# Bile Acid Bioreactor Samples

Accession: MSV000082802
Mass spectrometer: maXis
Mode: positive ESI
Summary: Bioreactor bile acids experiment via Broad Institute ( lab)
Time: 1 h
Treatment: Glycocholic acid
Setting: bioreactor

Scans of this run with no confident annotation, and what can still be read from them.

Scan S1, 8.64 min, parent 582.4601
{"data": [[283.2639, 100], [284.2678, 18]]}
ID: Likely CCCCCCCCCCCCCCCC(=O)OCCOCCOCCOCCOCCOCCOCCO or a close isomer (C30H60O9, [M+NH4]+). Likely class: Fatty Acyls. (p = 0.73).
Assigned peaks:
- 283.2639 = C18H35O2+
Ranked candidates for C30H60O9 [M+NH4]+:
- CCCCCCCCCCCCCCCC(=O)OCCOCCOCCOCCOCCOCCOCCO, p=73%
- something else, p=27%

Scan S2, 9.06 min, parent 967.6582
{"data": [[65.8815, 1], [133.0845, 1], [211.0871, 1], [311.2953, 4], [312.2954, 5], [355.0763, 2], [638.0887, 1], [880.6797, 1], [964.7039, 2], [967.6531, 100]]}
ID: Ion formula probably C48H96NaO17+. This ion alone may not settle the call.

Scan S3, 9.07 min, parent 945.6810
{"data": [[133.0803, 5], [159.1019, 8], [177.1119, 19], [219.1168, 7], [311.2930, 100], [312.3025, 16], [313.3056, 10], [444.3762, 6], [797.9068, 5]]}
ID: C48H97O17+; most likely C48H96O17 as [M+H]+. No structure assigned. (p = 0.74).
Assigned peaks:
- 311.2930 = C20H39O2+
- 219.1168 = C17H15+
- 177.1119 = C8H17O4+
- 159.1019 = C8H15O3+
Ranked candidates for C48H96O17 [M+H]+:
- CCCCCCCCCCCCCCCCCC(=O)OCCOCCOCCOCCOCCOCCOCCOCCOCCOCCOCCOCCOCCOCCOCCO (in silico), p=19%
- something else, p=81%

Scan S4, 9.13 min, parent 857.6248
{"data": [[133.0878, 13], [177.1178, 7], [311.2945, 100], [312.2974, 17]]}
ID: Ion formula probably C44H89O15+. (p = 0.73).
Assigned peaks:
- 311.2945 = C20H39O2+
- 133.0878 = C6H13O3+

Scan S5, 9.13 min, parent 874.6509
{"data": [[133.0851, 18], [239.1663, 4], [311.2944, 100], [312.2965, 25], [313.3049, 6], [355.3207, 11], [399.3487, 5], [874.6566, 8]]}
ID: C44H92NO15+; most likely C44H88O15 as [M+NH4]+. No structure assigned. A better scan would help confirm this. (p = 0.77).
Assigned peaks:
- 874.6566 = C44H92NO15+ precursor
- 399.3487 = C24H47O4+
- 355.3207 = C22H43O3+
- 311.2944 = C20H39O2+
- 239.1663 = C14H23O3+
- 133.0851 = C6H13O3+
Ranked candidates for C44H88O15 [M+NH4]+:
- CCCCCCCCCCCCCCCCCC(=O)OCCOCCOCCOCCOCCOCCOCCOCCOCCOCCOCCOCCOCCO (in silico), p=16%
- something else, p=84%

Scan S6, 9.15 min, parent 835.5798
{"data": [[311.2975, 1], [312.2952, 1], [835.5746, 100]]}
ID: [M+Na]+ of C42H84O14; a weak lead is CCCCCCCCCCCCCCCCCC(=O)OCCOCCOCCOCCOCCOCCOCCOCCOCCOCCOCCOCCO or something close to it. Likely class: Fatty Acyls. This ion alone may not settle the call. (p = 0.68).
Assigned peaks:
- 835.5746 = C42H84NaO14+ precursor
- 311.2975 = C20H39O2+

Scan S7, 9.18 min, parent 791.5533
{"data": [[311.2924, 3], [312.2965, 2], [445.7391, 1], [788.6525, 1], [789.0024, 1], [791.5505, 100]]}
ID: The ion is C40H80NaO13+. This ion alone may not settle the call.

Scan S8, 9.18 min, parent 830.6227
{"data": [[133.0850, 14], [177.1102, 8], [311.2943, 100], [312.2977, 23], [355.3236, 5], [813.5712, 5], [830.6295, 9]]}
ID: Likely CCCCCCCCCCCCCCCCCC(=O)OCCOCCOCCOCCOCCOCCOCCOCCOCCOCCOCCOCCO or a close isomer (C42H84O14, [M+NH4]+). Likely class: Fatty Acyls. (p = 0.70).
Assigned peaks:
- 830.6295 = C42H88NO14+ precursor
- 311.2943 = C20H39O2+
- 177.1102 = C8H17O4+
- 133.0850 = C6H13O3+
Ranked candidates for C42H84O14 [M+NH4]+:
- CCCCCCCCCCCCCCCCCC(=O)OCCOCCOCCOCCOCCOCCOCCOCCOCCOCCOCCOCCO, p=70%
- something else, p=30%

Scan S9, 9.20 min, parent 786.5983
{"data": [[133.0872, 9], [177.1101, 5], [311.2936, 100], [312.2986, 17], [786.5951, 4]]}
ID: [M+NH4]+ of C40H80O13; a weak lead is CCCCCCCCCCCCCCCCCC(=O)OCCOCCOCCOCCOCCOCCOCCOCCOCCOCCOCCO or something close to it. Likely class: Fatty Acyls. (p = 0.66).
Assigned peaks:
- 786.5951 = C40H84NO13+ precursor
- 311.2936 = C20H39O2+
- 133.0872 = C6H13O3+
Ranked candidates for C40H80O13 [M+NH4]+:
- CCCCCCCCCCCCCCCCCC(=O)OCCOCCOCCOCCOCCOCCOCCOCCOCCOCCOCCO, p=66%
- something else, p=34%

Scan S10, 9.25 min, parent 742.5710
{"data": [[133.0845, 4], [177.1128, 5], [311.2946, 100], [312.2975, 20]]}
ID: [M+NH4]+ of C38H76O12; a weak lead is CCCCCCCCCCCCCCCCCC(=O)OCCOCCOCCOCCOCCOCCOCCOCCOCCOCCO or something close to it. Likely class: Fatty Acyls. (p = 0.69).
Assigned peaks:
- 311.2946 = C20H39O2+
- 177.1128 = C8H17O4+
- 133.0845 = C6H13O3+
Ranked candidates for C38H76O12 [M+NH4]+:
- CCCCCCCCCCCCCCCCCC(=O)OCCOCCOCCOCCOCCOCCOCCOCCOCCOCCO, p=69%
- something else, p=31%

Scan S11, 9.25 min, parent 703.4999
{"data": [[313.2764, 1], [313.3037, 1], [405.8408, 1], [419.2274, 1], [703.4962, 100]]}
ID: Ion formula probably C36H72NaO11+. A better scan would help confirm this. (p = 0.73).
Assigned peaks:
- 703.4962 = C36H72NaO11+ precursor
- 419.2274 = C18H36NaO9+
- 313.2764 = C19H37O3+

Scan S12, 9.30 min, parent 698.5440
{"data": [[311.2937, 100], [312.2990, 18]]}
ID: [M+NH4]+ of C36H72O11; a weak lead is CCCCCCCCCCCCCCCCCC(=O)OCCOCCOCCOCCOCCOCCOCCOCCOCCO or something close to it. Likely class: Fatty Acyls. (p = 0.70).
Assigned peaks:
- 311.2937 = C20H39O2+
Ranked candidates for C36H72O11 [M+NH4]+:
- CCCCCCCCCCCCCCCCCC(=O)OCCOCCOCCOCCOCCOCCOCCOCCOCCO, p=70%
- something else, p=30%

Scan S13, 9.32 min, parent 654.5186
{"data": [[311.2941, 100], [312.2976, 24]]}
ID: Likely CCCCCCCCCCCCCCCCCC(=O)OCCOCCOCCOCCOCCOCCOCCOCCO or a close isomer (C34H68O10, [M+NH4]+). (p = 0.74).
Assigned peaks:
- 311.2941 = C20H39O2+
Ranked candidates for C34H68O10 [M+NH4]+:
- CCCCCCCCCCCCCCCCCC(=O)OCCOCCOCCOCCOCCOCCOCCOCCO, p=74%
- something else, p=26%

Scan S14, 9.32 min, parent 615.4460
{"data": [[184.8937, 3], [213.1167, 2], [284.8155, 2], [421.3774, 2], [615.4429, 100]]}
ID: The ion is C32H64NaO9+. This ion alone may not settle the call.

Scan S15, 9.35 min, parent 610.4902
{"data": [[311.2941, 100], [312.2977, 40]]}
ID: [M+NH4]+ of C32H64O9; a weak lead is CCCCCCCCCCCCCCCCCC(=O)OCCOCCOCCOCCOCCOCCOCCO or something close to it. Likely class: Fatty Acyls. (p = 0.57).
Assigned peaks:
- 311.2941 = C20H39O2+
Ranked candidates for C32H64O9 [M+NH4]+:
- CCCCCCCCCCCCCCCCCC(=O)OCCOCCOCCOCCOCCOCCOCCO, p=57%
- something else, p=43%
